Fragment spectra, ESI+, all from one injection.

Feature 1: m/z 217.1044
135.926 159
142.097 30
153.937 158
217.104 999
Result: Likely inorganic or metal-containing ion. A better scan would help confirm this. Eluted at 9.4 min.

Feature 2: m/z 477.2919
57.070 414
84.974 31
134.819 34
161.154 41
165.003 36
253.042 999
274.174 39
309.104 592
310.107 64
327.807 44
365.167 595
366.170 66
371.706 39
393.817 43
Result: Tentative composition C28H43FO3P+. Eluted at 9.4 min.
Structure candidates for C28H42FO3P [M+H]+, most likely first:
- CC(C)(C)c1ccc(OP(=O)(F)Oc2ccc(C(C)(C)C)cc2C(C)(C)C)c(C(C)(C)C)c1, p=0.49
- none of these, p=0.51
Annotated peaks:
- 57.070: C4H9+
- 309.104: C16H19FO3P+
- 365.167: C20H27FO3P+

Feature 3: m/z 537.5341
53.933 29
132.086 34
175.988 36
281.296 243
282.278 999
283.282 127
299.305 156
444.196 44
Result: The ion is C34H69N2O2+. A better scan would help confirm this. Eluted at 9.5 min.
Structure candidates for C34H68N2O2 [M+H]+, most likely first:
- N-[2-(hexadecanoylamino)ethyl]hexadecanamide, CCCCCCCCCCCCCCCC(=O)NCCNC(=O)CCCCCCCCCCCCCCC, p=0.42
- 2-hexyl-N-[2-(2-hexyldecanoylamino)ethyl]decanamide, CCCCCCCCC(CCCCCC)C(=O)NCCNC(=O)C(CCCCCC)CCCCCCCC, p=0.16
- 2-pentyl-N-[2-(2-pentylundecanoylamino)ethyl]undecanamide, CCCCCCCCCC(CCCCC)C(=O)NCCNC(=O)C(CCCCC)CCCCCCCCC, p=0.04
- none of these, p=0.38
Annotated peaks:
- 282.278: C18H36NO+
- 299.305: C18H39N2O+

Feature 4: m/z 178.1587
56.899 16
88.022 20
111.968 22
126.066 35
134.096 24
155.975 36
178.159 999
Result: C12H20N+; most likely C12H19N as [M+H]+. No structure assigned. Eluted at 9.5 min.

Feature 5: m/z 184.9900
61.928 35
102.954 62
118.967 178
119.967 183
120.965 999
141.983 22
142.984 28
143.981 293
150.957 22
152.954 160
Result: Likely inorganic or metal-containing ion. Eluted at 9.5 min.

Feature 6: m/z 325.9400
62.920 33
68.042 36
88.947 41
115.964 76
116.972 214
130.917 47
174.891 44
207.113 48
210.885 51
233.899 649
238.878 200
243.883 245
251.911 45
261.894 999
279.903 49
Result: Likely inorganic or metal-containing ion. Eluted at 9.6 min.

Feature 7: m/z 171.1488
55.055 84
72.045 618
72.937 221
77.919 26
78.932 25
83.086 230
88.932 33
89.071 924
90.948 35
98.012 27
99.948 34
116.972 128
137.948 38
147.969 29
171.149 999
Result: [M+H]+ of C9H18N2O; best candidate, uncertain: 3-Cyclohexyl-1,1-dimethylurea, CN(C)C(=O)NC1CCCCC1. Eluted at 9.6 min.
Structure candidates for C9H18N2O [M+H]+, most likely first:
- 3-Cyclohexyl-1,1-dimethylurea, CN(C)C(=O)NC1CCCCC1, p=0.58
- none of these, p=0.42
Annotated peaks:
- 55.055: C4H7+
- 72.045: C3H6NO+ (loss of C6H13N)
- 83.086: C6H11+ (loss of C3H8N2O)
- 89.071: C3H9N2O+ (loss of C6H10)
- 171.149: precursor

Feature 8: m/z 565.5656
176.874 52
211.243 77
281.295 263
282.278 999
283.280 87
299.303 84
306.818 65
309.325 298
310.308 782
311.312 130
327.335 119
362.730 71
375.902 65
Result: [M+H]+ of C36H72N2O2; probably N-[2-(hexadecanoylamino)ethyl]octadecanamide, CCCCCCCCCCCCCCCCCC(=O)NCCNC(=O)CCCCCCCCCCCCCCC or a near isomer. Likely class: Fatty Acyls. Eluted at 9.6 min.
Structure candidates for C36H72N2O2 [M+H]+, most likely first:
- N-[2-(hexadecanoylamino)ethyl]octadecanamide, CCCCCCCCCCCCCCCCCC(=O)NCCNC(=O)CCCCCCCCCCCCCCC, p=0.73
- none of these, p=0.27
Annotated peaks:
- 281.295: C18H37N2+
- 282.278: C18H36NO+
- 309.325: C20H41N2+
- 327.335: C20H43N2O+

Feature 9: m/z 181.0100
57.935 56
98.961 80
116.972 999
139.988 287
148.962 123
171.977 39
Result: Likely inorganic or metal-containing ion. Eluted at 9.6 min.

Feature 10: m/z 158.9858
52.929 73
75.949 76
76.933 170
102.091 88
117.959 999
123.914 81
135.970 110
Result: Likely inorganic or metal-containing ion. Eluted at 9.6 min.

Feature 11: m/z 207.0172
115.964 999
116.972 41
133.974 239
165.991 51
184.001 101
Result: Likely inorganic or metal-containing ion. Eluted at 9.6 min.

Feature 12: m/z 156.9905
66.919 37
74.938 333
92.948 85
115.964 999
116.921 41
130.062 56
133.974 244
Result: Likely inorganic or metal-containing ion. Eluted at 9.7 min.

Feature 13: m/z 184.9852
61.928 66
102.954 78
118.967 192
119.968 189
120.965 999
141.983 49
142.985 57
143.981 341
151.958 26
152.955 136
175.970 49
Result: Likely inorganic or metal-containing ion. Eluted at 9.7 min.

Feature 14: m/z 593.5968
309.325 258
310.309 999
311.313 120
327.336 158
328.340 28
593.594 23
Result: [M+H]+ of C38H76N2O2; probably CCCCCCCCCCCCCCCCCC(=O)NCCNC(=O)CCCCCCCCCCCCCCCCC or a near isomer. Likely class: Fatty Acyls. Eluted at 9.7 min.
Structure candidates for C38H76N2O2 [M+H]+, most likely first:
- CCCCCCCCCCCCCCCCCC(=O)NCCNC(=O)CCCCCCCCCCCCCCCCC, p=0.75
- none of these, p=0.25
Annotated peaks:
- 309.325: C20H41N2+
- 310.309: C20H40NO+
- 327.336: C20H43N2O+
- 593.594: precursor

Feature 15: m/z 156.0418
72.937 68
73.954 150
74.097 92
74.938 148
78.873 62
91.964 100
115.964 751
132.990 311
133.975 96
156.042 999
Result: Likely inorganic or metal-containing ion. Eluted at 9.8 min.

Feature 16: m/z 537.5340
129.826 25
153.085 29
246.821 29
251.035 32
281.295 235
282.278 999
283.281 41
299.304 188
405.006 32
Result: Tentatively N-[2-(hexadecanoylamino)ethyl]hexadecanamide, CCCCCCCCCCCCCCCC(=O)NCCNC(=O)CCCCCCCCCCCCCCC or a related isomer (C34H68N2O2, [M+H]+). Likely class: Fatty Acyls. Eluted at 9.8 min.
Structure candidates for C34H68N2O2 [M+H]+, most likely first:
- N-[2-(hexadecanoylamino)ethyl]hexadecanamide, CCCCCCCCCCCCCCCC(=O)NCCNC(=O)CCCCCCCCCCCCCCC, p=0.67
- none of these, p=0.33
Annotated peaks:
- 281.295: C18H37N2+
- 282.278: C18H36NO+
- 299.304: C18H39N2O+

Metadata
Organism: Rattus norvegicus
MS platform: Q Exactive
Material: cecum
Method: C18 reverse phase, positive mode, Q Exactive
Setting: site MI
Extract: 50% MeOH
Dataset: CMI - SEED - Cecum Metabolomics
